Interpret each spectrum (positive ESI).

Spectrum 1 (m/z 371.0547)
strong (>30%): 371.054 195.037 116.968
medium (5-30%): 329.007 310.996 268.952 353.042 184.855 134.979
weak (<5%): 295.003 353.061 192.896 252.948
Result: Likely metal adduct ion. tR 658 s.

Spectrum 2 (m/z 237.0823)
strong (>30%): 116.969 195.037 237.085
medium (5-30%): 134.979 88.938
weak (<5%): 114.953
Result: Likely calcium adduct ion: CaC8H21O3S+. tR 661 s.

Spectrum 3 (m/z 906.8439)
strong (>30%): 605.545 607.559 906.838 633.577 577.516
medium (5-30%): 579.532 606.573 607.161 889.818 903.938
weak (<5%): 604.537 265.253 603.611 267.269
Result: Composition C57H110NO6+; not identified further. What was isolated is the M+2 isotope of that ion. tR 662 s.

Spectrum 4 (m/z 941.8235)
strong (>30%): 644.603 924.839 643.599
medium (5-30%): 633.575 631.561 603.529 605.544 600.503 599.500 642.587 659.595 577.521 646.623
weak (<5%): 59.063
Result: Ion formula probably C59H109N2O6+. Another ion of the same compound would help confirm this. tR 665 s.

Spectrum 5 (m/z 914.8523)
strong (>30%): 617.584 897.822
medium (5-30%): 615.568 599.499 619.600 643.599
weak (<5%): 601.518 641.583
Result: Ion formula probably C59H112NO5+. Another ion of the same compound would help confirm this. tR 666 s.

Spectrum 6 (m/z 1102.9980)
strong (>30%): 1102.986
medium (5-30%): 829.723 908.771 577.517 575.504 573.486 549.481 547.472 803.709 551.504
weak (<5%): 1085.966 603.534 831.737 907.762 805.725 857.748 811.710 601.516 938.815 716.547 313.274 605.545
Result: Ion formula probably C69H132NO8+. tR 673 s.

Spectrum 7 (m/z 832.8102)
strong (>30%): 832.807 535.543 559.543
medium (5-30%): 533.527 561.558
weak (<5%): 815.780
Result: Ion formula probably C54H106NO4+. Another ion of the same compound would help confirm this. tR 674 s.
Assigned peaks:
- 832.807 = precursor
- 561.558 = C38H73O2+
- 559.543 = C38H71O2+
- 535.543 = C36H71O2+
- 533.527 = C36H69O2+

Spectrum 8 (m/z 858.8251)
strong (>30%): 561.558 858.821 559.543
medium (5-30%): 841.796 587.576
weak (<5%): 184.074 585.557
Result: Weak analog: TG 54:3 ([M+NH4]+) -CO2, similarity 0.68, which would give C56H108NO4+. tR 674 s.

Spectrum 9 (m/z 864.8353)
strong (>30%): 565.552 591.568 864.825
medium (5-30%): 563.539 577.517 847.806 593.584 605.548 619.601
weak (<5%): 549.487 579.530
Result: Ion formula probably C55H110NO5+. This scan alone may not settle the call. tR 674 s.

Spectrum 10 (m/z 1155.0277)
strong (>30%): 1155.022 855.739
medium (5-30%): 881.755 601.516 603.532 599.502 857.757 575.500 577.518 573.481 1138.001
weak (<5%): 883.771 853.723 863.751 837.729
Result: Composition C73H136NO8+; not identified further. tR 676 s.

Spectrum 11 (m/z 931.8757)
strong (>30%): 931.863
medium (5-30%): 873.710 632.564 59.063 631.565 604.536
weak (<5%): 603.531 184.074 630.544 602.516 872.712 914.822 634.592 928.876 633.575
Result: Ion formula probably C59H115N2O5+. Another ion of the same compound would help confirm this. tR 678 s.

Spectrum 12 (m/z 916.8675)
strong (>30%): 619.600 617.584 916.858
medium (5-30%): 899.839 601.518 643.603 645.615
weak (<5%): 575.500
Result: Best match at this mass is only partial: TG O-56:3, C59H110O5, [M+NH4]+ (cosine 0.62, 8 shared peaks). tR 680 s.

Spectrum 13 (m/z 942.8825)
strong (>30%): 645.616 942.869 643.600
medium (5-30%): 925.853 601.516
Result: Ion formula probably C61H116NO5+. tR 680 s.
Assigned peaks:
- 645.616 = C43H81O3+
- 643.600 = C43H79O3+

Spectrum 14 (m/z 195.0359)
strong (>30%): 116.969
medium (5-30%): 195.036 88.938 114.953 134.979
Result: Likely inorganic or metal-containing ion. tR 681 s.

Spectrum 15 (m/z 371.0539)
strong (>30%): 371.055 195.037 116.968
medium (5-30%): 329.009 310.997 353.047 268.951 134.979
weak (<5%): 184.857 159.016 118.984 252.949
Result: Likely metal adduct ion. tR 681 s.

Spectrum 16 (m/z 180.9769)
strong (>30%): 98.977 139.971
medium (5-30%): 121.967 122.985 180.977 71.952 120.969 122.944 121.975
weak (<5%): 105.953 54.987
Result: Likely inorganic or metal-containing ion. tR 684 s.

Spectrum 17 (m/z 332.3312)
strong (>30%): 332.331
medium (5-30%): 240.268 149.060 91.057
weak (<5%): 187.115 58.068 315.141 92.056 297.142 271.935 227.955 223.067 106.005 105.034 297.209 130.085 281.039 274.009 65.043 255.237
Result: Composition C23H42N+; not identified further. This scan alone may not settle the call. tR 684 s.

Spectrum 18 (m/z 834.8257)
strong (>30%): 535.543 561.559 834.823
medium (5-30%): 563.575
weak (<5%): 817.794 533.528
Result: Ion formula probably C54H108NO4+. Likely class: Fatty Acyls. tR 685 s.
Assigned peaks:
- 834.823 = precursor
- 563.575 = C38H75O2+
- 561.559 = C38H73O2+
- 535.543 = C36H71O2+

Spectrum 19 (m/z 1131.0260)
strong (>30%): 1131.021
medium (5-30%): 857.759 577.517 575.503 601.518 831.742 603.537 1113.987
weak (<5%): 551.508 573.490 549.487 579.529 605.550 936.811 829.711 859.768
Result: C71H136NO8+; most likely C71H132O8 as [M+NH4]+. No structure assigned. tR 685 s.

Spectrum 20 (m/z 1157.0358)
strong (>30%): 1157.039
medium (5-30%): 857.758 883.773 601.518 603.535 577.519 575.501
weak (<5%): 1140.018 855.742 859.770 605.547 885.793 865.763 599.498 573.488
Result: C73H138NO8+; most likely C73H134O8 as [M+NH4]+. No structure assigned. tR 686 s.

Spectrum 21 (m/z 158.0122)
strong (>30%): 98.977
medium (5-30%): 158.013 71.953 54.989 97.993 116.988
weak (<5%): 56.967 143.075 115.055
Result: Likely inorganic or metal-containing ion. tR 686 s.

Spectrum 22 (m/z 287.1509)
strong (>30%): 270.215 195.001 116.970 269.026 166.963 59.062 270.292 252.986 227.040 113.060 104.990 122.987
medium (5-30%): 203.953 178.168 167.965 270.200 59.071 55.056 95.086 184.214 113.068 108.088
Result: Small ions: 113.060 C6H9O2+, 95.086 C7H11+. tR 689 s.

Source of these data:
Organism or sample type: Mus musculus
Study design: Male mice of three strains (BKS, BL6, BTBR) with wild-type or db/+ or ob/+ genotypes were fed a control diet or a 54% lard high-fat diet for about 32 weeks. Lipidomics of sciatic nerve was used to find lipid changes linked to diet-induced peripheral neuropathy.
Treatment: high-fat diet (54% kcal lard)
Genotype: db/+ heterozygote
Strain: BKS (C57BLKS/J)
Material: sciatic nerve
Time: 36 weeks of age
Method: QTOF positive mode
Title: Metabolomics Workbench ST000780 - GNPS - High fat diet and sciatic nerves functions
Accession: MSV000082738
